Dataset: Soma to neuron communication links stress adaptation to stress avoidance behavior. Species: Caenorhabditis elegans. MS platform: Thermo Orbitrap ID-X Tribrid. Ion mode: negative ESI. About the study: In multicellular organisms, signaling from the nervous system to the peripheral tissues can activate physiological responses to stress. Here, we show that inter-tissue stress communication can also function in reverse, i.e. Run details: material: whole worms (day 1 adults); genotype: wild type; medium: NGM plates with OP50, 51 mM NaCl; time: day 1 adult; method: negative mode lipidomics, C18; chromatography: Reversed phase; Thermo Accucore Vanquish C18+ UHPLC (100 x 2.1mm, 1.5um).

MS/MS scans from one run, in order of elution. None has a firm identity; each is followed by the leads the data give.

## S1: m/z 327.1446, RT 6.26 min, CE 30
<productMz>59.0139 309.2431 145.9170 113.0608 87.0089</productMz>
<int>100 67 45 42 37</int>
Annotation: Ion formula probably C16H23O7-. (p = 0.72) The spectrum may be mixed.
Peak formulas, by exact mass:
  113.0608 C6H9O2-
  87.0089 C3H3O3-
  59.0139 C2H3O2-

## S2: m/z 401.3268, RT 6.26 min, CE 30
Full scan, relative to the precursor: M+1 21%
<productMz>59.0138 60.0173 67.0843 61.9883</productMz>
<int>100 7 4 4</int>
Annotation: Ion formula probably C23H45O5-. (p = 0.77).
Peak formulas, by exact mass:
  59.0138 C2H3O2-

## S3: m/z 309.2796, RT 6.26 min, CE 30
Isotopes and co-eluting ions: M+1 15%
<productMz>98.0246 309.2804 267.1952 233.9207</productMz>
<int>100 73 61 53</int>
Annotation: Ion formula probably C20H37O2-. Much of the strong signal is not assigned to this ion.

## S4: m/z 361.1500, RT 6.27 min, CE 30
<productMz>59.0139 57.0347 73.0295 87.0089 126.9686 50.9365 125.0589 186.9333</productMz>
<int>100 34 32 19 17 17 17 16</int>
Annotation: Ion formula probably C16H25O9-. (p = 0.69) The spectrum may be mixed.
Peak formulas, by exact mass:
  87.0089 C3H3O3-
  73.0295 C3H5O2-
  59.0139 C2H3O2-
  57.0347 C3H5O-

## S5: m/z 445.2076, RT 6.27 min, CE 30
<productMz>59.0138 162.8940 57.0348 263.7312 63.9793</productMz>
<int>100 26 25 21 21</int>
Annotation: Ion formula probably C21H33O10-. A better scan would help confirm this. (p = 0.77) The spectrum may be mixed.
Peak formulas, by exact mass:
  59.0138 C2H3O2-
  57.0348 C3H5O-

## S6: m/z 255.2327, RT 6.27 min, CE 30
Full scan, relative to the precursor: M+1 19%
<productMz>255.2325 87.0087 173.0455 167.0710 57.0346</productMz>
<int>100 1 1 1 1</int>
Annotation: Ion formula probably C16H31O2-. A better scan would help confirm this.

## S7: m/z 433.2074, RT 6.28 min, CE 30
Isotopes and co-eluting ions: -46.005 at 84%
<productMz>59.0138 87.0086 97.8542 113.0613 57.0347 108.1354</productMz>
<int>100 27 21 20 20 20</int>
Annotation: Ion formula probably C20H33O10-. (p = 0.68).
Peak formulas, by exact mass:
  113.0613 C6H9O2-
  87.0086 C3H3O3-
  59.0138 C2H3O2-
  57.0347 C3H5O-

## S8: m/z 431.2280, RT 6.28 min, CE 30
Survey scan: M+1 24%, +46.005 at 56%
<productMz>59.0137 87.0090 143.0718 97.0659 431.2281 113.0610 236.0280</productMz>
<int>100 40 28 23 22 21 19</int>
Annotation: Ion formula probably C21H35O9-. (p = 0.85).
Peak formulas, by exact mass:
  431.2281 C21H35O9- precursor
  143.0718 C7H11O3-
  113.0610 C6H9O2-
  97.0659 C6H9O-
  87.0090 C3H3O3-
  59.0137 C2H3O2-

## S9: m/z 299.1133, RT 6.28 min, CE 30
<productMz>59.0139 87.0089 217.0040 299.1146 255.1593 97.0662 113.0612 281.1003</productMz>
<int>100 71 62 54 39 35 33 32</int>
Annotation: The ion is C14H19O7-. A better scan would help confirm this. (p = 0.90) The spectrum may be mixed.
Peak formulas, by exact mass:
  299.1146 C14H19O7- precursor
  113.0612 C6H9O2-
  97.0662 C6H9O-
  87.0089 C3H3O3-
  59.0139 C2H3O2-

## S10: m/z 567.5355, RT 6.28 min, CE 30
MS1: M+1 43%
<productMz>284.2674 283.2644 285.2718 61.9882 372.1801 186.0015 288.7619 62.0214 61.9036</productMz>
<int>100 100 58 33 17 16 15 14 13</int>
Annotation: The ion is C36H71O4-. Much of the strong signal is not assigned to this ion.

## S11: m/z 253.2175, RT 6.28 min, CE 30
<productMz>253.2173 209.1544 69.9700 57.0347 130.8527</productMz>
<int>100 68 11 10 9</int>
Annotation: C16H29O2-; most likely C16H30O2 as [M-H]-. No structure assigned. A better scan would help confirm this. (p = 0.73) The spectrum may be mixed.
Peak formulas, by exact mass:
  253.2173 C16H29O2- precursor
  209.1544 C13H21O2-
  57.0347 C3H5O-

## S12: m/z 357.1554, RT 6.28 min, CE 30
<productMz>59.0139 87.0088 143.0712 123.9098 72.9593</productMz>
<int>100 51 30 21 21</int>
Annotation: Ion formula probably C17H25O8-. A better scan would help confirm this. (p = 0.89) The spectrum may be mixed.
Peak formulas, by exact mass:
  143.0712 C7H11O3-
  87.0088 C3H3O3-
  59.0139 C2H3O2-

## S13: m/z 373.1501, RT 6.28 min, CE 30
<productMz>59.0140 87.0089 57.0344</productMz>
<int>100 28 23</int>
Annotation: The ion is C17H25O9-. A better scan would help confirm this. (p = 0.90) The spectrum may be mixed.
Peak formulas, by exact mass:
  87.0089 C3H3O3-
  59.0140 C2H3O2-
  57.0344 C3H5O-

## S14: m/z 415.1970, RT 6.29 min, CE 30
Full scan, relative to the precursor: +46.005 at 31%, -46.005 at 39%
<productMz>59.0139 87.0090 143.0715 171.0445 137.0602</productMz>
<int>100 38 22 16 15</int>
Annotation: Ion formula probably C20H31O9-. (p = 0.71).
Peak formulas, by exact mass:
  171.0445 C11H7O2-
  143.0715 C7H11O3-
  137.0602 C8H9O2-
  87.0090 C3H3O3-
  59.0139 C2H3O2-

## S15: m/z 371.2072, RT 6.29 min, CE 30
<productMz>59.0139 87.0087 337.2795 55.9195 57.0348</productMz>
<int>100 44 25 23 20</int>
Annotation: Ion formula probably C19H31O7-. (p = 0.88) The spectrum may be mixed.
Peak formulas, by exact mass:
  87.0087 C3H3O3-
  59.0139 C2H3O2-
  57.0348 C3H5O-
